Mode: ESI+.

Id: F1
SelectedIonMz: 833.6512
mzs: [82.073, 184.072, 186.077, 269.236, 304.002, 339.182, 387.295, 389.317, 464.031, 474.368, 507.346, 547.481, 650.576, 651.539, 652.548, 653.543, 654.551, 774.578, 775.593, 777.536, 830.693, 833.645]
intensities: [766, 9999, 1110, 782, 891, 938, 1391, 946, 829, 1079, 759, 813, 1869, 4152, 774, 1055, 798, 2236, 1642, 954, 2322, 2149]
assignment: [null, null, null, null, null, null, null, null, null, "C26H53NO4P+", null, null, null, null, null, null, null, "C46H81NO6P+ loss of C3H9N", "C47H84O6P+ loss of C2H6N2", null, null, "C49H90N2O6P+ (precursor)"]
ID: Tentatively the lipid SM 44:6;O2 (C49H89N2O6P, [M+H]+). (p = 0.60). Elutes at 9.8 min.

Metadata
Species: Homo sapiens
Acquired on: maXis
Sample metadata: a blank or control run
Method: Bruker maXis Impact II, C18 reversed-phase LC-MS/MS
Clinical group: cystic fibrosis
Extract: ethyl acetate and methanol
Material: sputum
Project: Longitudinal CF Sputum Samples
MassIVE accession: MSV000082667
